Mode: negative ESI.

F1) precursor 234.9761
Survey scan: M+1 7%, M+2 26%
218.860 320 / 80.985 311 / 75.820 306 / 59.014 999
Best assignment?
Reads as inorganic or metal-containing ion. A better scan would help confirm this. Eluted at 525 s. Energy setting: 77.

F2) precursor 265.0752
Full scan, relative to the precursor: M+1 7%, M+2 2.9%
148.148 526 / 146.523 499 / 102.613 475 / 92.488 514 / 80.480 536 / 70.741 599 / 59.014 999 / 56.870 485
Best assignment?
Composition C10H17O6S-; not identified further. A better scan would help confirm this. Much of the strong signal is not assigned to this ion. Eluted at 525 s. Energy setting: 77.

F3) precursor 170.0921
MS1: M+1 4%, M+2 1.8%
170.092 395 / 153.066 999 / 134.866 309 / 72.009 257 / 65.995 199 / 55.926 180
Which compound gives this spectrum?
Precursor loses NH3 to 153.066. Formula: undetermined. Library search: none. Eluted at 525 s. Energy setting: 77.

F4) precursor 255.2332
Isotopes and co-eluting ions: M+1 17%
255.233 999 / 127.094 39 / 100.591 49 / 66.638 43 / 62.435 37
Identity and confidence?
Composition C16H31O2-; not identified further. A better scan would help confirm this. Eluted at 526 s. Energy setting: 77.

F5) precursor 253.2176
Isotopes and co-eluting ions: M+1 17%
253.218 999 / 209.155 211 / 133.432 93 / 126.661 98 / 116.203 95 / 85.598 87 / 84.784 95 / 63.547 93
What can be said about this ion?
Composition C16H29O2-; not identified further. A better scan would help confirm this. Eluted at 526 s. Energy setting: 77.

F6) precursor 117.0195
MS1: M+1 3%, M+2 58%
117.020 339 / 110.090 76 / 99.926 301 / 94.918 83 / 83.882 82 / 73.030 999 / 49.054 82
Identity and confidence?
Tentatively Methylmalonic acid, CC(C(=O)O)C(=O)O (C4H6O4, [M-H]-). Eluted at 526 s. Energy setting: 77.
Chance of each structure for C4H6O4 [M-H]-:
- 0.53 Methylmalonic acid, CC(C(=O)O)C(=O)O
- 0.08 Succinic acid, O=C(O)CCC(=O)O
- 0.39 something else
Annotated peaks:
- 117.020 = C4H5O4- (precursor)
- 73.030 = C3H5O2- loss of CO2

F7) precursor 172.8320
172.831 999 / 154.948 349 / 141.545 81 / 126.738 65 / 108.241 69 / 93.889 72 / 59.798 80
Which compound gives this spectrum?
Reads as inorganic or metal-containing ion. A better scan would help confirm this. Eluted at 526 s. Energy setting: 77.

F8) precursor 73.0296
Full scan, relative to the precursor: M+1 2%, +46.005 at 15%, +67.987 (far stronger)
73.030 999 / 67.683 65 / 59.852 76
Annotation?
Composition C3H5O2-; not identified further. A better scan would help confirm this. Eluted at 526 s. Energy setting: 77.

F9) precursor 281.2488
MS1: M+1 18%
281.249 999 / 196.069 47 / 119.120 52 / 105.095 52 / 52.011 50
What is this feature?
Composition C18H33O2-; not identified further. Eluted at 527 s. Energy setting: 77.

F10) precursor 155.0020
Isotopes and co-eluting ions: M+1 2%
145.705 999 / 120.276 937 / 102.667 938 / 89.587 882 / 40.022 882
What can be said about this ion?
Ion formula probably C3H7O5S-. A better scan would help confirm this. Much of the strong signal is not assigned to this ion. Eluted at 527 s. Energy setting: 77.

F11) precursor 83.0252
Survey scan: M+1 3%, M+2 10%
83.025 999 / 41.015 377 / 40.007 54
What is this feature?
C3H3N2O-; most likely C3H4N2O as [M-H]-. No structure assigned. Eluted at 528 s. Energy setting: 77.
Chance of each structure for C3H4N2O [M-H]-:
- 0.45 N-cyanoacetamide, CC(=O)NC#N
- 0.55 something else

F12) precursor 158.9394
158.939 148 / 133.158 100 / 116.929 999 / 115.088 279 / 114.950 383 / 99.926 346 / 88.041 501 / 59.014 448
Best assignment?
Reads as inorganic or metal-containing ion. A better scan would help confirm this. The spectrum may be mixed. Eluted at 528 s. Energy setting: 77.

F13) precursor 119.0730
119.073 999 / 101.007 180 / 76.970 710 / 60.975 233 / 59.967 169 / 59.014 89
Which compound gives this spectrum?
Reads as inorganic or metal-containing ion. The spectrum may be mixed. Eluted at 528 s. Energy setting: 77.

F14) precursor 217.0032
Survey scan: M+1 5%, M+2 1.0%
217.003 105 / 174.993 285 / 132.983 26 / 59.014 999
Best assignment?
Precursor loses C2H2O to 174.993. Formula candidates: C4H11O6P2- (score 0.31, explains 82%). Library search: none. Eluted at 528 s. Energy setting: 77.

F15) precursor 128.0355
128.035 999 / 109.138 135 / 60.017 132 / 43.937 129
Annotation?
Ion formula probably C5H6NO3-. Eluted at 528 s. Energy setting: 77.

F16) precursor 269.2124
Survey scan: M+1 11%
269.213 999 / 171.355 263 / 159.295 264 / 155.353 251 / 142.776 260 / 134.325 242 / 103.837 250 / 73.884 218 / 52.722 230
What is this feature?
Ion formula probably C16H29O3-. A better scan would help confirm this. Much of the strong signal is not assigned to this ion. Eluted at 528 s. Energy setting: 77.

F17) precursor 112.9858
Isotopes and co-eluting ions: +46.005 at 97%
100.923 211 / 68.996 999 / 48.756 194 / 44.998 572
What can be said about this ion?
C2F3O2-; most likely C2HF3O2 as [M-H]-. No structure assigned. Likely class: Carboxylic acids and derivatives. Eluted at 528 s. Energy setting: 77.
Chance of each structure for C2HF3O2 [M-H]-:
- 0.49 Trifluoroacetic acid, O=C(O)C(F)(F)F
- 0.12 2,2-difluoro-2-hydroxyacetyl fluoride, O=C(F)C(O)(F)F
- 0.05 3,3,4-trifluorodioxetane, FC1OOC1(F)F
- 0.34 something else
Annotated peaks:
- 68.996 = CF3- loss of CO2

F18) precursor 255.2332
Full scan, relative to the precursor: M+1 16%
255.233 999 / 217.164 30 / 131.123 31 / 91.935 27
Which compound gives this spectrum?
Composition C16H31O2-; not identified further. Eluted at 529 s. Energy setting: 77.

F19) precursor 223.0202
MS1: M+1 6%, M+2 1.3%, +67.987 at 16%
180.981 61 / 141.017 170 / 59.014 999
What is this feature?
Probably not a sample metabolite as such: salt cluster ion, C6H9O6Na2-. Eluted at 529 s. Energy setting: 77.

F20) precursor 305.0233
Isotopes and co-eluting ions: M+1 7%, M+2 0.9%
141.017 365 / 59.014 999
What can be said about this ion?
Probably not a sample metabolite as such: salt cluster ion, C8H12O8Na3-. Eluted at 529 s. Energy setting: 77.

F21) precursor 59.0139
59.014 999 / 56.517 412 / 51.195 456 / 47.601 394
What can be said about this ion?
Composition C2H3O2-; not identified further. A better scan would help confirm this. Much of the strong signal is not assigned to this ion. Eluted at 529 s. Energy setting: 77.

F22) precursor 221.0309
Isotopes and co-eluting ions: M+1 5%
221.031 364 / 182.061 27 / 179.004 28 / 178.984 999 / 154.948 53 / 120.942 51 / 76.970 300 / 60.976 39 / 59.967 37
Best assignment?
Reads as inorganic or metal-containing ion. Eluted at 529 s. Energy setting: 77.

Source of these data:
Source: Escherichia coli
Acquired on: Thermo Orbitrap Exploris 240
Preparation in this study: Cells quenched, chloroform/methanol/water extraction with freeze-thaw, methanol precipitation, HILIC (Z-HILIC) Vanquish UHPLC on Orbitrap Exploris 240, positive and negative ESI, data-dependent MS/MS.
Time: 4 h
Dose: 4x MIC
Strain: clinical isolate
Material: bacterial cell pellet
Study: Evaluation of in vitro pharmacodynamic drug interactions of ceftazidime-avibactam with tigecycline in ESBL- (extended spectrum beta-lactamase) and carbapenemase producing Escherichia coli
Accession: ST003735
